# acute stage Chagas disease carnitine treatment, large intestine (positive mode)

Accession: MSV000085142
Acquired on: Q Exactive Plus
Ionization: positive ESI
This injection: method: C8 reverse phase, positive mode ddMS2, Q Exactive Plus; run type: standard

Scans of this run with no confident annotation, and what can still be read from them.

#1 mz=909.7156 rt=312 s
67.0548 60 C5H7+
69.0704 34 C5H9+
71.0860 29 C5H11+
79.0546 23 C6H7+
81.0704 57 C6H9+
83.0859 28 C6H11+
85.1015 13 C6H13+
91.0544 21 C7H7+
93.0701 29 C7H9+
95.0858 61 C7H11+
97.1014 13 C7H13+
105.0701 10 C8H9+
107.0858 16 C8H11+
109.1013 22 C8H13+
119.0859 9 C9H11+
121.1012 15 C9H13+
123.1168 7 C9H15+
124.9376 9
184.0734 17 C9H12O4+•
283.0183 100
286.9889 17
333.2045 8 C18H30NaO4+
625.5079 8
627.5282 10
649.5157 17
651.5265 9
781.5916 8
907.7653 62
ID: Tentative composition C55H98NaO8+. The call may need more than this one scan.

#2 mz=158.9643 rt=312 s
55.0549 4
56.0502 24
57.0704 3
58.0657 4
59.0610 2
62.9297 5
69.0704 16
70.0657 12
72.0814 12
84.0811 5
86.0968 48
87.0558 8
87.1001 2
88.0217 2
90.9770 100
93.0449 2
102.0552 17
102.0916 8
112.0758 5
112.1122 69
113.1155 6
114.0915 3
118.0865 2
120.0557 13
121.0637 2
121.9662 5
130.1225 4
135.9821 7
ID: No formula scored well. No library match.

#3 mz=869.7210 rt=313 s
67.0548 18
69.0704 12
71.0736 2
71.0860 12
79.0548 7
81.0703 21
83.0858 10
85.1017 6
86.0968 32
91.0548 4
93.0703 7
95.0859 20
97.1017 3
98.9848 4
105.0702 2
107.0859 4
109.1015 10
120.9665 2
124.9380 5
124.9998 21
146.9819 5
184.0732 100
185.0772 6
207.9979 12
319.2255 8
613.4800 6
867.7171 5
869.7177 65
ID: Low-mass fragments fit 109.1015 C8H13+, 95.0859 C7H11+, 93.0703 C7H9+, 86.0968 C5H12N+, 85.1017 C6H13+, 83.0858 C6H11+, 81.0703 C6H9+, 79.0548 C6H7+, 71.0860 C5H11+, 69.0704 C5H9+, 67.0548 C5H7+. No formula scored well. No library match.

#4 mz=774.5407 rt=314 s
55.0549 4 C4H7+
57.0706 5 C4H9+
60.0814 6 C3H10N+
67.0548 8 C5H7+
69.0705 4 C5H9+
71.0734 2
71.0859 3
74.0969 2
79.0547 5 C6H7+
81.0703 6 C6H9+
83.0860 4
86.0968 29 C5H12N+
91.0545 4 C7H7+
93.0704 4 C7H9+
95.0858 6 C7H11+
98.9845 3
105.0700 3
107.0857 2
109.1012 2
120.9662 11
124.9377 4
124.9998 22 C2H6O4P+
164.0081 10
167.9791 4
184.0732 100 C5H15NO4P+
185.0767 4
385.2718 4 C18H42O6P+
731.4991 3
ID: The ion is C45H77NO7P+. A better scan would help confirm this.

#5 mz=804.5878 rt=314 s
57.0340 2
57.0705 5 C4H9+
60.0814 5 C3H10N+
67.0548 4
69.0704 3
71.0735 3
71.0861 3
79.0547 3
81.0703 4
83.0858 1
85.1017 2
86.0968 28 C5H12N+
87.1000 2
91.0545 3
93.0701 2
95.0859 3
98.9844 4
104.1072 2
120.9662 6
121.1009 1
124.9998 21 C2H6O4P+
164.0081 5
184.0731 100 C5H15NO4P+
185.0766 6
186.0776 1
264.2681 2
385.2723 2
761.5392 1
ID: Tentative composition C47H83NO7P+.

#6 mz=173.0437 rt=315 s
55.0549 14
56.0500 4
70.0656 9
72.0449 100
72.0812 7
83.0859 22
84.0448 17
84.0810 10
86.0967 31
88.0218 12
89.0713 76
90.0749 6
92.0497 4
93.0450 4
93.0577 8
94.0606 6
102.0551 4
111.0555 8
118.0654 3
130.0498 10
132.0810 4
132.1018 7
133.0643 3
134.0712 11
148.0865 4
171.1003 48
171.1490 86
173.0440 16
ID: Tentative composition C6H6N4NaO+. Another ion of the same compound would help confirm this. Much of the strong signal is not assigned to this ion.

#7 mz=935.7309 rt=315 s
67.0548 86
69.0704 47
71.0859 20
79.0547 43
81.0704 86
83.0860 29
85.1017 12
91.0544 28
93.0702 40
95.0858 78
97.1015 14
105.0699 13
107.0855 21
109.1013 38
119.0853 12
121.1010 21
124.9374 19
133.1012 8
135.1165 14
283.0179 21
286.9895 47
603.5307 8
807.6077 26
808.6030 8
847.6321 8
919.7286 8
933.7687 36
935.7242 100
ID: Low-mass fragments fit 133.1012 C10H13+, 121.1010 C9H13+, 119.0853 C9H11+, 109.1013 C8H13+, 107.0855 C8H11+, 105.0699 C8H9+, 97.1015 C7H13+, 95.0858 C7H11+, 93.0702 C7H9+, 91.0544 C7H7+, 85.1017 C6H13+, 83.0860 C6H11+, 81.0704 C6H9+, 79.0547 C6H7+, 71.0859 C5H11+, 69.0704 C5H9+, 67.0548 C5H7+. Possible markers: 91.0544 (benzyl or tropylium). No formula scored well. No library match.

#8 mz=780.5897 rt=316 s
55.0549 49 C4H7+
57.0342 32 C3H5O+
57.0706 82 C4H9+
67.0548 100 C5H7+
69.0704 65 C5H9+
71.0861 64 C5H11+
79.0547 67 C6H7+
81.0703 98 C6H9+
83.0858 30 C6H11+
85.1015 41 C6H13+
86.0968 66 C5H12N+
91.0545 84 C7H7+
93.0702 60 C7H9+
95.0858 79 C7H11+
105.0700 33 C8H9+
107.0858 30 C8H11+
109.1013 27 C8H13+
119.0856 32 C9H11+
120.9662 43
121.1011 27 C9H13+
131.0854 22 C10H11+
146.9816 69
164.0081 26
184.0730 81 C5H15NO4P+
361.2726 89
389.3050 52 C25H41O3+
420.3226 48
641.5858 43
ID: Tentative composition C45H83NO7P+. A better scan would help confirm this.

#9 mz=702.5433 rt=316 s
55.0549 18 C4H7+
57.0705 18 C4H9+
67.0548 19 C5H7+
69.0704 35 C5H9+
71.0860 9 C5H11+
79.0547 7 C6H7+
81.0703 25 C6H9+
83.0859 17 C6H11+
86.0968 26 C5H12N+
90.9767 13
93.0703 15 C7H9+
95.0859 22 C7H11+
97.1015 15 C7H13+
107.0858 7 C8H11+
109.1012 8 C8H13+
121.1014 9 C9H13+
124.9998 12 C2H6O4P+
135.1169 9 C10H15+
158.9639 7
184.0732 87 C5H15NO4P+
226.9514 9
266.2828 8
313.2740 11 C19H37O3+
339.2887 100
340.2923 24
362.9244 7
364.2597 30
563.5370 9
ID: The ion is C39H77NO7P+.

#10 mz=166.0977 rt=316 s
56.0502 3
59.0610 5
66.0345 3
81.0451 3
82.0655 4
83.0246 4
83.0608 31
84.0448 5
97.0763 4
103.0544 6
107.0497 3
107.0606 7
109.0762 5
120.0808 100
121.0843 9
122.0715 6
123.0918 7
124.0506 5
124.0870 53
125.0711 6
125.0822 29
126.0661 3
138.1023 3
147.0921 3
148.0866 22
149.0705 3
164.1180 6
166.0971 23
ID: C8H12N3O+; most likely C8H11N3O as [M+H]+. No structure assigned.

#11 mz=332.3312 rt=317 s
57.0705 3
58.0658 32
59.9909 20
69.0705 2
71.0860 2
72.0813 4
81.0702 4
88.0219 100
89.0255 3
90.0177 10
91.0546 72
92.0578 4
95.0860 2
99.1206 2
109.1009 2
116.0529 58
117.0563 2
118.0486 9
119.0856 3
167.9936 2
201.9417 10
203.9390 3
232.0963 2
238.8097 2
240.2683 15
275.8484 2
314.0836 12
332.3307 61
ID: Likely Benzyl-dimethyl-tetradecylammonium, CCCCCCCCCCCCCC[N+](C)(C)Cc1ccccc1 or a close isomer (C23H42N, [M]+).

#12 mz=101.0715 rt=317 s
55.0549 2
56.0502 9 C3H6N+
57.0454 2
58.0294 1
58.0658 5 C3H8N+
59.0610 100 C2H7N2+
60.0450 8 C2H6NO+
60.0644 2
72.0813 2
74.0605 4 C3H8NO+
74.0970 2
82.0656 4
83.0859 2
85.0288 2
99.0556 3
99.0920 1
101.0712 5 C4H9N2O+ precursor
ID: C4H9N2O+; most likely C4H8N2O as [M+H]+. No structure assigned.

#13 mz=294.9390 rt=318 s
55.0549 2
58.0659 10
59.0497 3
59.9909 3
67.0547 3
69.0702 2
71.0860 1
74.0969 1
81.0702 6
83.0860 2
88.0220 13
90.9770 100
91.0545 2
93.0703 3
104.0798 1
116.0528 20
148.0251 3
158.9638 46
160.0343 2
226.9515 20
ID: Probably not a sample metabolite as such: salt cluster ion, C4H4O8Na5+.

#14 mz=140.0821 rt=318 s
55.0550 8 C4H7+
56.0501 20 C3H6N+
57.0454 16 C2H5N2+
57.9356 8
58.0294 19 C2H4NO+
58.0658 9 C3H8N+
59.0611 9 C2H7N2+
70.0657 27 C4H8N+
71.0611 8 C3H7N2+
74.0971 14
81.0455 7 C4H5N2+
82.0658 8 C5H8N+
95.0606 16 C5H7N2+
96.0811 15
97.0762 15 C5H9N2+
98.0715 100 C4H8N3+
99.0555 19 C4H7N2O+
99.0915 10
100.0511 6 C3H6N3O+
100.0873 7
112.0876 7 C5H10N3+
114.0917 7
116.9717 19
121.0763 9
122.0712 54 C6H8N3+
123.0556 9 C6H7N2O+
138.1022 32
140.0821 57 C6H10N3O+ precursor
ID: C6H10N3O+; most likely C6H9N3O as [M+H]+. No structure assigned.

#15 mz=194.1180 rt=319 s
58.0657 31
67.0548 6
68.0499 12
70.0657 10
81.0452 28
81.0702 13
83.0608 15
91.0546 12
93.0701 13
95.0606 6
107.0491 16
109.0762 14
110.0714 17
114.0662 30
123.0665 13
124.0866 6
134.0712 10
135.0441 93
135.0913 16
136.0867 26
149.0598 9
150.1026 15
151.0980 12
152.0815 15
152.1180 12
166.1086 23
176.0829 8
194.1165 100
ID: Neutral losses: C2H7N to 149.0598, C3H9N to 135.0441. Low-mass fragments fit 151.0980 C7H11N4+, 150.1026 C8H12N3+, 136.0867 C7H10N3+, 134.0712 C7H8N3+, 123.0665 C5H7N4+, 107.0491 C7H7O+, 93.0701 C7H9+, 91.0546 C7H7+, 81.0702 C6H9+, 70.0657 C4H8N+, 68.0499 C4H6N+, 67.0548 C5H7+, 58.0657 C3H8N+. No formula scored well. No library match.

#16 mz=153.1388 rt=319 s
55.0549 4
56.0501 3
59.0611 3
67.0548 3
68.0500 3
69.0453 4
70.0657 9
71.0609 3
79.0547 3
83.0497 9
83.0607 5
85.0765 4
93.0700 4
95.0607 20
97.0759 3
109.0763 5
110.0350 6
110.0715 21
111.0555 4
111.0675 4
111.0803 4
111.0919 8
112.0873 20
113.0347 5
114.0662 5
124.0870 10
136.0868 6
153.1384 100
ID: Tentative composition C9H17N2+. A better scan would help confirm this.

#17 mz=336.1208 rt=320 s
67.0546 2 C5H7+
69.0704 2 C5H9+
74.0969 1 C4H12N+
79.0546 2 C6H7+
81.0704 2 C6H9+
88.0220 3
91.0547 3 C7H7+
95.0858 2 C7H11+
109.1018 1 C8H13+
127.0376 1 C4H8NaO3+
172.1288 1
187.0092 2
231.2052 1
282.0842 1
308.0891 2 C16H15NNaO4+
336.1199 100 C18H19NNaO4+ precursor
ID: The ion is C18H19NNaO4+. Another ion of the same compound would help confirm this.

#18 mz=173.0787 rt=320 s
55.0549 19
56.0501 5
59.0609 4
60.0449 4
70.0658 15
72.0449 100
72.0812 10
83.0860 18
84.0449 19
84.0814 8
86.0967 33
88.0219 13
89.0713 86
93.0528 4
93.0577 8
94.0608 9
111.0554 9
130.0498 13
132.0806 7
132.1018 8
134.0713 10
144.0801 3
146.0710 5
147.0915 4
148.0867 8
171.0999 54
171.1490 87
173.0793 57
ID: Low-mass fragments fit 134.0713 C7H8N3+, 130.0498 C5H8NO3+, 111.0554 C5H7N2O+, 70.0658 C4H8N+. No formula scored well. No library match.

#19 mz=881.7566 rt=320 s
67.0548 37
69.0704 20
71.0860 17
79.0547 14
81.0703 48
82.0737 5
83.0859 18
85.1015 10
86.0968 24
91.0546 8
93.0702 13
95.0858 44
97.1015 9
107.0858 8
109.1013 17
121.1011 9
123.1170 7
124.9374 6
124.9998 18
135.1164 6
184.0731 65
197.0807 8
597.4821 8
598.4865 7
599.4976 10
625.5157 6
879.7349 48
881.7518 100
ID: Low-mass fragments fit 123.1170 C9H15+, 121.1011 C9H13+, 109.1013 C8H13+, 107.0858 C8H11+, 97.1015 C7H13+, 95.0858 C7H11+, 93.0702 C7H9+, 91.0546 C7H7+, 86.0968 C5H12N+, 85.1015 C6H13+, 83.0859 C6H11+, 81.0703 C6H9+, 79.0547 C6H7+, 71.0860 C5H11+, 69.0704 C5H9+, 67.0548 C5H7+. No formula scored well. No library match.
